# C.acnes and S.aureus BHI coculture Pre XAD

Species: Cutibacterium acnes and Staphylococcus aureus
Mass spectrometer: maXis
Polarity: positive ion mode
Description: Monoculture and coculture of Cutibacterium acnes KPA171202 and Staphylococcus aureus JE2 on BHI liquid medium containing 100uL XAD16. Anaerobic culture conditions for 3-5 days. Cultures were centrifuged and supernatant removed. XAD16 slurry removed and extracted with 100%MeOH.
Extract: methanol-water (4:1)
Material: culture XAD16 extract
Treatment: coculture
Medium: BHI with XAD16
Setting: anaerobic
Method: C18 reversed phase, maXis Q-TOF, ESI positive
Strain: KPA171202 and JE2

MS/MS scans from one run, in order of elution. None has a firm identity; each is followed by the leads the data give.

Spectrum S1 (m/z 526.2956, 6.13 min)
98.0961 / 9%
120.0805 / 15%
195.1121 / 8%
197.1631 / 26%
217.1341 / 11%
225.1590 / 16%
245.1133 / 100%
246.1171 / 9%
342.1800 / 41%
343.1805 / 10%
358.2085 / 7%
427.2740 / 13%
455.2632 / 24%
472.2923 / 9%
By mass alone: 120.0805 C8H10N+, 98.0961 C6H12N+. No formula scored well. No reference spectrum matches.

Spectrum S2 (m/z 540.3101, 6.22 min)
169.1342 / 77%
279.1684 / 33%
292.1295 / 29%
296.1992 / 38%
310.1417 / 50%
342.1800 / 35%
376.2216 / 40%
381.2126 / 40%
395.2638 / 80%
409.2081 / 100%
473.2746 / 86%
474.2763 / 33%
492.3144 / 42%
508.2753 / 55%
By mass alone: 169.1342 C9H17N2O+. No formula scored well. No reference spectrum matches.

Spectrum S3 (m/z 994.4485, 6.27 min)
233.1274 / 29% (C11H15N5O+•)
261.1242 / 72% (C14H17N2O3+)
279.1329 / 11%
359.1208 / 15%
376.1877 / 100%
377.1886 / 21%
488.1766 / 13%
489.2743 / 8%
506.1872 / 22%
591.2725 / 14%
619.2724 / 49%
620.2708 / 16%
879.3908 / 17%
994.4489 / 18% (C47H64N9O15+ (precursor))
Tentative composition C47H64N9O15+. Estimated probability 0.61.

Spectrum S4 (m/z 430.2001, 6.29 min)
108.0803 / 7% (C7H10N+)
120.0819 / 15% (C8H10N+)
170.0596 / 10%
174.0589 / 93% (C7H12NO2S+)
175.0585 / 11% (C11H11S+)
183.1465 / 18%
188.0686 / 11%
202.0527 / 10%
223.1065 / 13%
229.1548 / 100% (C11H21N2O3+)
230.1593 / 21%
235.1082 / 11% (C12H15N2O3+)
335.1560 / 17% (C18H25NO3S+•)
382.1919 / 13%
Tentative composition C19H32N3O6S+. Estimated probability 0.74.

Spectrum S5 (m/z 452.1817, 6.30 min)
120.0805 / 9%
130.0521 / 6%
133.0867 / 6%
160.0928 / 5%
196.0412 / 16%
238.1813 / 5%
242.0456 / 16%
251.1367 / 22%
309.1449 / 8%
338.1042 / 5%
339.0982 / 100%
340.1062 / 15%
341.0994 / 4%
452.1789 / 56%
By mass alone: 133.0867 C6H13O3+, 120.0805 C8H10N+. No formula scored well. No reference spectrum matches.

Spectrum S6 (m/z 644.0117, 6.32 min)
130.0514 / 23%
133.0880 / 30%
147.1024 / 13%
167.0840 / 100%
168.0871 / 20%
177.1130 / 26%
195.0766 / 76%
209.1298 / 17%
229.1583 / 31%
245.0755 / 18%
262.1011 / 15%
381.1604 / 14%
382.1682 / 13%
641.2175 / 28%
By mass alone: 147.1024 C7H15O3+. No formula scored well. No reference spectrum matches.

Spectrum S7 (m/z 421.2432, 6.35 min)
151.1235 / 61% (C9H15N2+)
152.1275 / 7%
179.1171 / 26%
207.1122 / 100% (C11H15N2O2+)
208.1155 / 13%
215.1384 / 27% (C10H19N2O3+)
216.1363 / 3%
Ion C21H33N4O5+, likely [M+H]+ of C21H32N4O5; structure open. Estimated probability 0.81.

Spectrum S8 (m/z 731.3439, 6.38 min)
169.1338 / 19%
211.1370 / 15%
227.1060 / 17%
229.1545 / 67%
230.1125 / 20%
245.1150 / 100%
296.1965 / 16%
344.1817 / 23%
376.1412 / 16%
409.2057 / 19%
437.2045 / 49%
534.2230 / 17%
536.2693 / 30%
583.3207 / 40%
By mass alone: 169.1338 C9H17N2O+. No formula scored well. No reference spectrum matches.

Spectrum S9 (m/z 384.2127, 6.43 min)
137.0723 / 10%
142.0861 / 12% (C7H12NO2+)
146.1176 / 7% (C7H16NO2+)
155.0837 / 7%
159.0667 / 9%
169.1355 / 8%
182.0487 / 25%
213.0650 / 9%
215.1394 / 100% (C10H19N2O3+)
216.1418 / 8%
236.0912 / 9% (C12H14NO4+)
250.1119 / 21%
267.1367 / 25% (C16H17N3O+•)
269.0827 / 8%
Tentative composition C18H30N3O6+. Estimated probability 0.89.

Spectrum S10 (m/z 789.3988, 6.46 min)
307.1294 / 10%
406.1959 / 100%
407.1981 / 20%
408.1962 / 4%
Tentative composition C36H58N6NaO12+. Estimated probability 0.51.

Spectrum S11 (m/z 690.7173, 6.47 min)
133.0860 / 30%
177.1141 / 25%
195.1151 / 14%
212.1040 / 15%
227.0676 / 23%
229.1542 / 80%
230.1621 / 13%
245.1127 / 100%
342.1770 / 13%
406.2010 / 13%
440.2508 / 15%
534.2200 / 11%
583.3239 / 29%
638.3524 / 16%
By mass alone: 133.0860 C6H13O3+. No formula scored well. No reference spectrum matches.

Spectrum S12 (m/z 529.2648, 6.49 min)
130.0660 / 9% (C9H8N+)
227.1181 / 100% (C14H15N2O+)
228.1204 / 13%
229.1544 / 19% (C11H21N2O3+)
230.1595 / 3%
255.1133 / 98% (C15H15N2O2+)
256.1161 / 16%
283.1079 / 23% (C16H15N2O3+)
284.1091 / 5%
Tentative composition C27H37N4O7+. Another ion of the same compound would help confirm this. Estimated probability 0.81.

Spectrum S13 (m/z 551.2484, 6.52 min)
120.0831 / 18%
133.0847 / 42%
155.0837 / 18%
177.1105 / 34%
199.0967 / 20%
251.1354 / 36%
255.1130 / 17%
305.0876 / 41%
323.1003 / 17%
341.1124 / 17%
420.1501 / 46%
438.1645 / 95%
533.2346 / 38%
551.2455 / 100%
Formula candidates: C30H33F2N4O4+ (88% of fragment height). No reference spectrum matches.

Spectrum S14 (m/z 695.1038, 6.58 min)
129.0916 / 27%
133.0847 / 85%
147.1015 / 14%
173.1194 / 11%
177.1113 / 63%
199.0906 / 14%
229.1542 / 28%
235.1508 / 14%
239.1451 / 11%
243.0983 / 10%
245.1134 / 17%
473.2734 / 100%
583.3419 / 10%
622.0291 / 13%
By mass alone: 129.0916 C7H13O2+. No formula scored well. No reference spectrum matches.

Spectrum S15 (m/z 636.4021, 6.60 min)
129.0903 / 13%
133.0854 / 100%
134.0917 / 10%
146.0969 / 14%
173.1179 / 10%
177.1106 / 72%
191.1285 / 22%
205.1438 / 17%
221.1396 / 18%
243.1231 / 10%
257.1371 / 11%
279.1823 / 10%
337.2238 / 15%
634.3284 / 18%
By mass alone: 173.1179 C9H17O3+, 146.0969 C10H12N+. No formula scored well. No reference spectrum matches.

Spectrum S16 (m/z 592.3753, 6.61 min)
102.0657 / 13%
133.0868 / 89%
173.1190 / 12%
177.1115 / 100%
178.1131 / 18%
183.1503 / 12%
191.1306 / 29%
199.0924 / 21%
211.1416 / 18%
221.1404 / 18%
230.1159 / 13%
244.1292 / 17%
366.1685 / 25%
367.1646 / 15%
By mass alone: 133.0868 C6H13O3+, 102.0657 C3H8N3O+. No formula scored well. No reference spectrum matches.

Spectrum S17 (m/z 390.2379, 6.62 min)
105.0717 / 4%
120.0823 / 13%
130.0667 / 6%
132.0813 / 31% (C9H10N+)
170.0606 / 3%
171.1199 / 3%
174.1270 / 6% (C12H16N+)
188.1430 / 100% (C13H18N+)
189.1458 / 15%
231.1493 / 24% (C14H19N2O+)
245.1642 / 16% (C15H21N2O+)
277.1524 / 38%
278.1545 / 4%
Tentative composition C21H32N3O4+. Estimated probability 0.78.

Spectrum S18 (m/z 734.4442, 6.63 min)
133.0857 / 15%
154.1229 / 40% (C9H16NO+)
169.1349 / 12%
177.1112 / 9%
182.1180 / 31% (C10H16NO2+)
229.1532 / 7%
244.1295 / 100% (C10H18N3O4+)
245.1311 / 12%
267.2066 / 20% (C15H27N2O2+)
295.2011 / 54% (C16H27N2O3+)
296.2050 / 8%
440.2476 / 13% (C15H34N7O8+)
463.3238 / 8% (C20H43N6O6+)
491.3201 / 20%
Ion C36H60N7O9+, likely [M+H]+ of C36H59N7O9; structure open. Estimated probability 0.77.

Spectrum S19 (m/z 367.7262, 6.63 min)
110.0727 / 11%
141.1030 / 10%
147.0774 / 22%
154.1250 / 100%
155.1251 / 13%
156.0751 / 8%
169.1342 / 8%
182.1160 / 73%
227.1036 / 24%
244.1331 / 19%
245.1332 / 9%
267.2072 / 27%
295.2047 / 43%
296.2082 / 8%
By mass alone: 141.1030 C7H13N2O+. No formula scored well. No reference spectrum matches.

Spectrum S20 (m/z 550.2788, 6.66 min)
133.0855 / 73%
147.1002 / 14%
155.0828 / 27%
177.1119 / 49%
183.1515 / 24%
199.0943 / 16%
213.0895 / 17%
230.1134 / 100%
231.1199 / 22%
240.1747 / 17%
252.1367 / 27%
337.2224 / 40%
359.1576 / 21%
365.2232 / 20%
No formula scored well. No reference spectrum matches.

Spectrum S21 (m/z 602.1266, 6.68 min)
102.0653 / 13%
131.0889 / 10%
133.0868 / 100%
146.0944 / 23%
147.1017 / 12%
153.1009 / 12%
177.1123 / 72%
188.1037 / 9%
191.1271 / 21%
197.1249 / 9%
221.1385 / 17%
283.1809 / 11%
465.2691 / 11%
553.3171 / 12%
By mass alone: 147.1017 C7H15O3+, 133.0868 C6H13O3+. No formula scored well. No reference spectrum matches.

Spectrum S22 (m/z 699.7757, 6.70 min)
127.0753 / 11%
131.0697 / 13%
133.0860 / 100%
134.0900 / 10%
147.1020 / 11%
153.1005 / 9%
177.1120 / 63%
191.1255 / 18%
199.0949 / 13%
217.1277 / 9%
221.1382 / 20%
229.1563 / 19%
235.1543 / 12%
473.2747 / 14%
By mass alone: 147.1020 C7H15O3+, 133.0860 C6H13O3+. No formula scored well. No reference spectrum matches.

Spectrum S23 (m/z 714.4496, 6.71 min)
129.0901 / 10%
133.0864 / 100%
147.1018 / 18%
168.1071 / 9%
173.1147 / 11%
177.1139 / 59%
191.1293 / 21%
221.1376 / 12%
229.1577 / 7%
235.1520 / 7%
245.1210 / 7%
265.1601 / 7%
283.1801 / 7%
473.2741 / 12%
By mass alone: 147.1018 C7H15O3+, 133.0864 C6H13O3+. No formula scored well. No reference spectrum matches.

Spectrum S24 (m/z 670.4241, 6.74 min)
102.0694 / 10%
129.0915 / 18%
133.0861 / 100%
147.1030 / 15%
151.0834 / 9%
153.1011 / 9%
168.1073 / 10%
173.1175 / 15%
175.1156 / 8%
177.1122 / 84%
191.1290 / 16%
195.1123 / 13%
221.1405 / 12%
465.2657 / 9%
By mass alone: 173.1175 C9H17O3+, 133.0861 C6H13O3+, 129.0915 C7H13O2+. No formula scored well. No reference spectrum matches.

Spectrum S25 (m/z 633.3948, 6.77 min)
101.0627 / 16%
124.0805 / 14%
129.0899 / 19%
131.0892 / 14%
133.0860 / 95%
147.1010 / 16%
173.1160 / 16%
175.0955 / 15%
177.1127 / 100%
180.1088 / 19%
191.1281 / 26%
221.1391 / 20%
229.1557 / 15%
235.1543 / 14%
By mass alone: 133.0860 C6H13O3+. No formula scored well. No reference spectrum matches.

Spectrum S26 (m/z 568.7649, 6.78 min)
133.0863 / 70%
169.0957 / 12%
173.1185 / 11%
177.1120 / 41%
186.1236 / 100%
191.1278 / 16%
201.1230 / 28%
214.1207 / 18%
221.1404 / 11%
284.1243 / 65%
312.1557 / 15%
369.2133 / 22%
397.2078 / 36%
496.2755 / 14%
By mass alone: 133.0863 C6H13O3+. No formula scored well. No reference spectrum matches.

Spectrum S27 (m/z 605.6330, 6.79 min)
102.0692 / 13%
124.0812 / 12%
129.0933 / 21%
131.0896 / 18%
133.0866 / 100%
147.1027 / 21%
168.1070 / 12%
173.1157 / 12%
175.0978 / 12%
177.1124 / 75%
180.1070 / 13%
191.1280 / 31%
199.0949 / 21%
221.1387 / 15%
By mass alone: 133.0866 C6H13O3+. No formula scored well. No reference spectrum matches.

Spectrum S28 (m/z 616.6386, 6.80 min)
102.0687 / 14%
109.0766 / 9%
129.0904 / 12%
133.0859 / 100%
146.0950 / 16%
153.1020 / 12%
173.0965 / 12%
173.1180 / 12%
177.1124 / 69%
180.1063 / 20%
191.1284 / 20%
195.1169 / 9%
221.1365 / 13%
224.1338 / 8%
By mass alone: 173.1180 C9H17O3+, 109.0766 C6H9N2+. No formula scored well. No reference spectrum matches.

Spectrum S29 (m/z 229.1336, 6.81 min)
125.0711 / 3%
132.0812 / 7% (C9H10N+)
136.0627 / 9%
137.0725 / 6%
148.0876 / 3%
159.0922 / 14% (C10H11N2+)
171.0898 / 3%
183.0931 / 9%
185.1054 / 8%
187.0833 / 3%
213.1024 / 16% (C13H13N2O+)
214.1108 / 100% (C13H14N2O+•)
215.1131 / 16%
229.1331 / 63% (C14H17N2O+ (precursor))
Ion C14H17N2O+, likely [M+H]+ of C14H16N2O; structure open. This spectrum alone may not be enough to confirm it. Estimated probability 0.70.
Candidates for C14H16N2O [M+H]+, with the chance of each: Aureusimine B, CC(C)c1ncc(Cc2ccccc2)[nH]c1=O, p=50%; something else, p=50%
